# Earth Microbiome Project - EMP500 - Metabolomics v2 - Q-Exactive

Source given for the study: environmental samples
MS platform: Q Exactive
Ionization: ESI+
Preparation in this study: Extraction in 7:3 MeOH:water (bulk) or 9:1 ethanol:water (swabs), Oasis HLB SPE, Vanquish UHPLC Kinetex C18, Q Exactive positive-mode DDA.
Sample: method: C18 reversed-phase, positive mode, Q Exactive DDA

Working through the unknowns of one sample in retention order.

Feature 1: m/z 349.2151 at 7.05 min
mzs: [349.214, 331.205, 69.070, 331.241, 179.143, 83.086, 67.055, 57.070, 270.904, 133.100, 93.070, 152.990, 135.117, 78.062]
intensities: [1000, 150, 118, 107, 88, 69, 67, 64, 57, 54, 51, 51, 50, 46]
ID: Ion formula probably C22H30NaO2+. This ion alone may not settle the call. Estimated probability 0.72.
Annotated peaks: 349.214 precursor | 179.143 C12H19O+ | 135.117 C10H15+ | 93.070 C7H9+ | 83.086 C6H11+ | 69.070 C5H9+ | 67.055 C5H7+ | 57.070 C4H9+

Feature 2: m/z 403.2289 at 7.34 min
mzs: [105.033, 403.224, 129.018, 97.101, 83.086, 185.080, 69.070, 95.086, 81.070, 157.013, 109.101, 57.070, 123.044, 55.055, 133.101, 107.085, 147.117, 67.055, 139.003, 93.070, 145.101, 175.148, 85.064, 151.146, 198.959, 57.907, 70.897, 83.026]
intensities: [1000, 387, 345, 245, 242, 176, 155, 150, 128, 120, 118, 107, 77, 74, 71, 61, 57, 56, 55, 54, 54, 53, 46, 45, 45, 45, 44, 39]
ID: Small ions: 147.117 C11H15+, 145.101 C11H13+, 133.101 C10H13+, 129.018 C5H5O4+, 123.044 C7H7O2+, 109.101 C8H13+, 107.085 C8H11+, 97.101 C7H13+, 95.086 C7H11+, 93.070 C7H9+, 83.086 C6H11+, 81.070 C6H9+, 69.070 C5H9+, 67.055 C5H7+, 57.070 C4H9+, 55.055 C4H7+.

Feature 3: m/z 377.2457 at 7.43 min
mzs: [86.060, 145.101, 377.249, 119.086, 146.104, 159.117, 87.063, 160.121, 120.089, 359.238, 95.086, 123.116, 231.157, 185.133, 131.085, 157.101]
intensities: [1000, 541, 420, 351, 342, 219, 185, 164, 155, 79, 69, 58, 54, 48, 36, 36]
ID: Ion formula C24H34NaO2+; adduct and structure open. This ion alone may not settle the call. Some main peaks are unassigned, so the spectrum may be mixed.

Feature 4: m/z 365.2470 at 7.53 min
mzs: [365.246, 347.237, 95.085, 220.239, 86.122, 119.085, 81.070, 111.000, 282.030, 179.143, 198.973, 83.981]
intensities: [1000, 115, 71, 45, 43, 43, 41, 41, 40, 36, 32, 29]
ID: Ion formula probably C25H33O2+. Estimated probability 0.83.
Annotated peaks: 365.246 precursor | 347.237 C25H31O+ (H2O lost) | 179.143 C12H19O+ | 119.085 C9H11+ | 95.085 C7H11+ | 81.070 C6H9+
Structure candidates, most likely first: Anhydroophiobolin A, CC(C)=CC1CC(C)C2(CCC3(C)CC4C(C)=CC(=O)C4C(C=O)=CCC32)O1 as [M+H-H2O]+, p=11% | CC(C=CC1=C(C)CCCC1(C)C)=CC=CC(C)=CC=C1C(=O)CC=C1O as [M+H]+, p=9% | not listed, p=80%

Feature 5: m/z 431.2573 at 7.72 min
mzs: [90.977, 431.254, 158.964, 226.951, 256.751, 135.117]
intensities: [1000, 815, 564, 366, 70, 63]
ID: Ion formula probably C27H36NaO3+. This ion alone may not settle the call. Some main peaks are unassigned, so the spectrum may be mixed.

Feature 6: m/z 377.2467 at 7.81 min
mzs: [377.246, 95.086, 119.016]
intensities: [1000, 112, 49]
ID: Ion formula probably C24H34NaO2+. This ion alone may not settle the call. Estimated probability 0.80.
Annotated peaks: 377.246 precursor | 95.086 C7H11+

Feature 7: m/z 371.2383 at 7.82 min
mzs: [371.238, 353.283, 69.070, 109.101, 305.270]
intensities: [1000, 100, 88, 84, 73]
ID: Ion formula probably C27H31O+. A better scan would help confirm this.

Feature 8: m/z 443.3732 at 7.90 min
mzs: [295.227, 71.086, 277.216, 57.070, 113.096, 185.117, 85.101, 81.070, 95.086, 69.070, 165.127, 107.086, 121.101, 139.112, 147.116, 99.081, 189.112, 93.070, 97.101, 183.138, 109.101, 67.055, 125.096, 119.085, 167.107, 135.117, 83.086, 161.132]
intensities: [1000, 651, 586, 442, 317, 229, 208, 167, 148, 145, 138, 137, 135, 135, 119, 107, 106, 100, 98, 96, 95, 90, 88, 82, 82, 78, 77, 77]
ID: Ion formula probably C26H51O5+. This ion alone may not settle the call. Estimated probability 0.84.
Annotated peaks: 189.112 C9H17O4+ | 185.117 C10H17O3+ | 183.138 C11H19O2+ | 167.107 C10H15O2+ | 165.127 C11H17O+ | 161.132 C12H17+ | 147.116 C11H15+ | 139.112 C9H15O+ | 135.117 C10H15+ | 125.096 C8H13O+ | 121.101 C9H13+ | 119.085 C9H11+ | 113.096 C7H13O+ | 109.101 C8H13+ | 107.086 C8H11+ | 99.081 C6H11O+ | 97.101 C7H13+ | 95.086 C7H11+ | 93.070 C7H9+ | 85.101 C6H13+ | 83.086 C6H11+ | 81.070 C6H9+ | 71.086 C5H11+ | 69.070 C5H9+ | 67.055 C5H7+ | 57.070 C4H9+

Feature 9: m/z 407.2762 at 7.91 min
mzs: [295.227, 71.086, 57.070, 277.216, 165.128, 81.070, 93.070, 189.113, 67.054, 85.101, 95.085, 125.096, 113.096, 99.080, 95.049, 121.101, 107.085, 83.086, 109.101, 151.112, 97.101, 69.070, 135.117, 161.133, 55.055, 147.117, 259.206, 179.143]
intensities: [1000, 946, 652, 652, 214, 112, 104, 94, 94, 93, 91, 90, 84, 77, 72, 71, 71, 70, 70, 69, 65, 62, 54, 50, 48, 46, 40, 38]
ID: Small ions: 165.128 C11H17O+, 161.133 C12H17+, 151.112 C10H15O+, 135.117 C10H15+, 125.096 C8H13O+, 121.101 C9H13+, 113.096 C7H13O+, 109.101 C8H13+, 107.085 C8H11+, 99.080 C6H11O+, 97.101 C7H13+, 95.085 C7H11+, 95.049 C6H7O+, 93.070 C7H9+, 85.101 C6H13+, 83.086 C6H11+, 81.070 C6H9+, 71.086 C5H11+, 69.070 C5H9+, 67.054 C5H7+, 57.070 C4H9+. Tentative formulas, best first: C19H39N2O7+ (100% of fragment height).

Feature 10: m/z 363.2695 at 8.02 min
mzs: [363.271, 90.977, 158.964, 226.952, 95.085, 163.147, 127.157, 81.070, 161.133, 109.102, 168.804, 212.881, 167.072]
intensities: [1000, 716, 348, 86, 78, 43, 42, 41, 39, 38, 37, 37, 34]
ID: Small ions: 161.133 C12H17+, 109.102 C8H13+, 95.085 C7H11+, 81.070 C6H9+.

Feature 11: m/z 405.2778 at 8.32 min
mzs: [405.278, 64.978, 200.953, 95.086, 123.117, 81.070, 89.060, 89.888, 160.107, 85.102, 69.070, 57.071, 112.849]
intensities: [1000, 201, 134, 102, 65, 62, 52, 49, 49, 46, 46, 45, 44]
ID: Ion formula probably C26H38NaO2+. This ion alone may not settle the call.

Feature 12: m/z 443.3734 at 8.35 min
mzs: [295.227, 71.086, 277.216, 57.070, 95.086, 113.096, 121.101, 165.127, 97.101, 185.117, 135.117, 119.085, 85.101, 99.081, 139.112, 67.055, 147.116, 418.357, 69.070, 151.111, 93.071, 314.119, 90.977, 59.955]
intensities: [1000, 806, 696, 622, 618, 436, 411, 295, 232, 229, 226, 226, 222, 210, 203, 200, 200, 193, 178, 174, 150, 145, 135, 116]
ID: Tentative formulas, best first: C26H51O5+ (77% of fragment height). If right, neutral C26H50O5, [M+H]+. Under C26H51O5+: fragment formulas: 185.117 C10H17O3+, 165.127 C11H17O+, 151.111 C10H15O+, 147.116 C11H15+, 139.112 C9H15O+, 135.117 C10H15+, 121.101 C9H13+, 119.085 C9H11+, 113.096 C7H13O+, 99.081 C6H11O+, 97.101 C7H13+, 95.086 C7H11+, 93.071 C7H9+, 85.101 C6H13+, 71.086 C5H11+, 69.070 C5H9+, 67.055 C5H7+, 57.070 C4H9+.

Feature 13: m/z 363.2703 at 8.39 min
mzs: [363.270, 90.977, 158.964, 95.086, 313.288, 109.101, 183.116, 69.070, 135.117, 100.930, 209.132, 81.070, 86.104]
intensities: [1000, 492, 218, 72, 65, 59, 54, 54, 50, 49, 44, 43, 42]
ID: Small ions: 135.117 C10H15+, 109.101 C8H13+, 95.086 C7H11+, 81.070 C6H9+, 69.070 C5H9+.

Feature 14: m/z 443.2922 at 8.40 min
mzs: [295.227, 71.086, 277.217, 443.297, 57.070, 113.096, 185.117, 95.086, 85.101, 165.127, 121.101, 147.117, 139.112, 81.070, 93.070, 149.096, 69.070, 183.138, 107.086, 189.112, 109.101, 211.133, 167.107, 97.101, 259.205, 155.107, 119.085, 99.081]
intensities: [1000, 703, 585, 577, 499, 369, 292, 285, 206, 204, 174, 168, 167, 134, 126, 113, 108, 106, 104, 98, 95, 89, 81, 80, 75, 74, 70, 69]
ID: Small ions: 167.107 C10H15O2+, 165.127 C11H17O+, 155.107 C9H15O2+, 149.096 C10H13O+, 147.117 C11H15+, 139.112 C9H15O+, 121.101 C9H13+, 119.085 C9H11+, 113.096 C7H13O+, 109.101 C8H13+, 107.086 C8H11+, 99.081 C6H11O+, 97.101 C7H13+, 95.086 C7H11+, 93.070 C7H9+, 85.101 C6H13+, 81.070 C6H9+, 71.086 C5H11+, 69.070 C5H9+, 57.070 C4H9+. Tentative formulas, best first: C24H44O5P+ (100% of fragment height).

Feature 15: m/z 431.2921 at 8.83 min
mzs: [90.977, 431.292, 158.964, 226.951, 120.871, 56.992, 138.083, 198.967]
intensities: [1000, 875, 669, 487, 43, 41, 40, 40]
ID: Ion formula C28H40NaO2+; adduct and structure open. This ion alone may not settle the call. Some main peaks are unassigned, so the spectrum may be mixed.

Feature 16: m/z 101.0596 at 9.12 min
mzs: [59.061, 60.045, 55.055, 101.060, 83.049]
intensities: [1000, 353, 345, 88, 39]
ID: Ion formula C5H9O2+; adduct and structure open. Possibly formed in the source. Some main peaks are unassigned, so the spectrum may be mixed.
